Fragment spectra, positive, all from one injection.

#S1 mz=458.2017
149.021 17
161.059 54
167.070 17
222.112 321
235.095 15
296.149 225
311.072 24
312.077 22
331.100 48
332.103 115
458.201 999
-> Tentative composition C21H32NO10+. Elutes at 1.9 min.
Peaks:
- 161.059 C10H9O2+
- 167.070 C9H11O3+
- 222.112 C12H16NO3+
- 296.149 C15H22NO5+ loss of C6H10O5
- 458.201 C21H32NO10+ precursor

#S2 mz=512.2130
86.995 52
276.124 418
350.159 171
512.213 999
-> Tentative composition C24H34NO11+. Elutes at 1.9 min.
Peaks:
- 276.124 C15H18NO4+
- 350.159 C18H24NO6+ loss of C6H10O5
- 512.213 C24H34NO11+ precursor

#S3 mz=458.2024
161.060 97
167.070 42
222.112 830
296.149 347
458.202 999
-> Tentative composition C21H32NO10+. Elutes at 2.3 min.
Peaks:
- 161.060 C10H9O2+
- 167.070 C9H11O3+
- 222.112 C12H16NO3+
- 296.149 C15H22NO5+ loss of C6H10O5
- 458.202 C21H32NO10+ precursor

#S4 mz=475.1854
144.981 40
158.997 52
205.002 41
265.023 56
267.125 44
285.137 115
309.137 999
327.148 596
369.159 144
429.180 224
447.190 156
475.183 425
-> Tentative composition C25H28N2NaO6+. This ion alone may not settle the call. Elutes at 3.8 min.
Peaks:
- 309.137 C20H18N2Na+ loss of C5H10O6
- 327.148 C20H20N2NaO+ loss of C5H8O5
- 429.180 C24H26N2NaO4+ loss of CH2O2
- 447.190 C24H28N2NaO5+ loss of CO
- 475.183 C25H28N2NaO6+ precursor

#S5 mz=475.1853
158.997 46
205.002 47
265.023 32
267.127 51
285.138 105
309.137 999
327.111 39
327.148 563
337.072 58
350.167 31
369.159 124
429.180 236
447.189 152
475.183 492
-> Tentative composition C25H28N2NaO6+. This ion alone may not settle the call. Elutes at 3.8 min.
Peaks:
- 285.138 C20H17N2+ loss of C5H11NaO6
- 309.137 C20H18N2Na+ loss of C5H10O6
- 327.148 C20H20N2NaO+ loss of C5H8O5
- 337.072 C19H13O6+ loss of C6H15N2Na
- 429.180 C24H26N2NaO4+ loss of CH2O2
- 447.189 C24H28N2NaO5+ loss of CO
- 475.183 C25H28N2NaO6+ precursor

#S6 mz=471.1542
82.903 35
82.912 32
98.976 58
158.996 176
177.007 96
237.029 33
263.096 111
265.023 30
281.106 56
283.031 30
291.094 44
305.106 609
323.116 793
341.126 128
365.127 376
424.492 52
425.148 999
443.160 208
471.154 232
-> Losses from the precursor: CO to 443.160, CH2O2 to 425.148. Ranked ion formulas (unconfirmed): C18H31O12S+ 0.23; C19H27N4O8S+ 0.14. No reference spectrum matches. Elutes at 3.9 min.

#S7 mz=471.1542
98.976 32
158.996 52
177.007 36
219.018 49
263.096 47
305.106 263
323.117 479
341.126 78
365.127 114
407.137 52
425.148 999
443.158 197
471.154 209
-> Losses from the precursor: CO to 443.158, CH2O2 to 425.148. Ranked ion formulas (unconfirmed): C18H31O12S+ 0.26; C19H27N4O8S+ 0.19. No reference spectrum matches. Elutes at 4.0 min.

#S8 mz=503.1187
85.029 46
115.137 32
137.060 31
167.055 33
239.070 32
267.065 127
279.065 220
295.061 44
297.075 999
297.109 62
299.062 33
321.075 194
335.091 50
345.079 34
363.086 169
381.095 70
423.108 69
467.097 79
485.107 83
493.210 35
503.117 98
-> [M+H]+ of C24H22O12; best candidate, uncertain: O=C(O)CC(=O)OCC1OC(c2c(O)ccc3c(=O)c(-c4ccc(O)cc4)coc23)C(O)C(O)C1O. Elutes at 4.0 min.
Peaks:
- 85.029 C4H5O2+
- 267.065 C16H11O4+
- 279.065 C17H11O4+
- 295.061 C17H11O5+
- 297.075 C17H13O5+
- 321.075 C19H13O5+ loss of C5H10O7
- 335.091 C20H15O5+ loss of C4H8O7
- 363.086 C21H15O6+ loss of C3H8O6
- 423.108 C23H19O8+ loss of CH4O4
- 467.097 C24H19O10+ loss of 2 H2O
- 485.107 C24H21O11+ loss of H2O
- 503.117 C24H23O12+ precursor
Chance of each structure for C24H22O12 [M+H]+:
- O=C(O)CC(=O)OCC1OC(c2c(O)ccc3c(=O)c(-c4ccc(O)cc4)coc23)C(O)C(O)C1O: 0.50
- not listed: 0.50

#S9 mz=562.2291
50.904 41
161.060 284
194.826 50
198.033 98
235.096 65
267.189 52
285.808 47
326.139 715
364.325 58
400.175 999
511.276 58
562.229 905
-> Tentative composition C28H36NO11+. Elutes at 4.0 min.
Peaks:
- 161.060 C10H9O2+
- 235.096 C13H15O4+
- 326.139 C19H20NO4+
- 400.175 C22H26NO6+ loss of C6H10O5
- 562.229 C28H36NO11+ precursor
Chance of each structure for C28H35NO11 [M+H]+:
- CCOC(=O)C1Cc2c(OC3OC(CO)C(O)C(O)C3O)c(OC)c3occ4c3c2C(C1)CC1C(=O)NCCC41 (in silico): 0.09
- CCOC(=O)CCc1cc2c(C3CNC(=O)C34C=CCC4)coc2c(OC)c1OC1OC(CO)C(O)C(O)C1O (in silico): 0.06
- not listed: 0.85

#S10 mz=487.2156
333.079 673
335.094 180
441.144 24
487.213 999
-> Tentatively C=CC(C)(CCC=C(C)CO)OC1OC(COC2OCC(O)(CO)C2O)C(O)C(O)C1O or a related isomer (C21H36O11, [M+Na]+). Elutes at 4.1 min.
Peaks:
- 333.079 C11H18NaO10+ loss of C10H18O
- 335.094 C11H20NaO10+ loss of C10H16O
- 487.213 C21H36NaO11+ precursor
Chance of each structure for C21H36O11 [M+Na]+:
- C=CC(C)(CCC=C(C)CO)OC1OC(COC2OCC(O)C(O)C2O)C(O)C(O)C1O: 0.08
- C=CC(C)(CCC=C(C)CO)OC1OC(COC2OCC(O)(CO)C2O)C(O)C(O)C1O: 0.05
- not listed: 0.87

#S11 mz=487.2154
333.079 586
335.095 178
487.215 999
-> Tentatively C=CC(C)(CCC=C(C)CO)OC1OC(COC2OCC(O)C(O)C2O)C(O)C(O)C1O or a related isomer (C21H36O11, [M+Na]+). Class: Fatty Acyls. Elutes at 4.1 min.
Peaks:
- 333.079 C11H18NaO10+ loss of C10H18O
- 335.095 C11H20NaO10+ loss of C10H16O
- 487.215 C21H36NaO11+ precursor
Chance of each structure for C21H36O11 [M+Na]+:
- C=CC(C)(CCC=C(C)CO)OC1OC(COC2OCC(O)C(O)C2O)C(O)C(O)C1O: 0.17
- not listed: 0.83

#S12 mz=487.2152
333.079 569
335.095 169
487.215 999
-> Tentatively C=CC(C)(CCC=C(C)CO)OC1OC(COC2OCC(O)C(O)C2O)C(O)C(O)C1O or a related isomer (C21H36O11, [M+Na]+). Class: Fatty Acyls. Elutes at 4.1 min.
Peaks:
- 333.079 C11H18NaO10+ loss of C10H18O
- 335.095 C11H20NaO10+ loss of C10H16O
- 487.215 C21H36NaO11+ precursor
Chance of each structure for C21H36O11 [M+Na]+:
- C=CC(C)(CCC=C(C)CO)OC1OC(COC2OCC(O)C(O)C2O)C(O)C(O)C1O: 0.17
- not listed: 0.83

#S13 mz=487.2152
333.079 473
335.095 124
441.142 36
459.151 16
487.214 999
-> Tentatively C=CC(C)(CCC=C(C)CO)OC1OC(COC2OCC(O)(CO)C2O)C(O)C(O)C1O or a related isomer (C21H36O11, [M+Na]+). Class: Fatty Acyls. Elutes at 4.1 min.
Peaks:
- 333.079 C11H18NaO10+ loss of C10H18O
- 335.095 C11H20NaO10+ loss of C10H16O
- 487.214 C21H36NaO11+ precursor
Chance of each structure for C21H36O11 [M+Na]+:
- C=CC(C)(CCC=C(C)CO)OC1OC(COC2OCC(O)C(O)C2O)C(O)C(O)C1O: 0.08
- C=CC(C)(CCC=C(C)CO)OC1OC(COC2OCC(O)(CO)C2O)C(O)C(O)C1O: 0.05
- not listed: 0.87

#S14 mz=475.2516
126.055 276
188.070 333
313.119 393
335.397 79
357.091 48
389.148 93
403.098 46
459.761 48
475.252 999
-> Tentative composition C21H40NaO10+. This ion alone may not settle the call. Much of the strong signal is not assigned to this ion. Elutes at 4.1 min.

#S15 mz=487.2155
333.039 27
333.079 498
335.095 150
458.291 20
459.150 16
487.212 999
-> Ranked ion formulas (unconfirmed): C27H35O6S+ 0.13. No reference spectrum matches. Elutes at 4.1 min.

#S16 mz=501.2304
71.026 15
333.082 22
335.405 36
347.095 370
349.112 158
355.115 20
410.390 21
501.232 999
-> Tentative composition C22H38NaO11+. This scan alone may not settle the call. Elutes at 4.1 min.
Peaks:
- 333.082 C13H17O10+ loss of C9H21NaO
- 347.095 C12H20NaO10+ loss of C10H18O
- 501.232 C22H38NaO11+ precursor

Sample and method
Organism listed for the study: Viridiplantae
Mass spectrometer: Orbitrap Fusion
This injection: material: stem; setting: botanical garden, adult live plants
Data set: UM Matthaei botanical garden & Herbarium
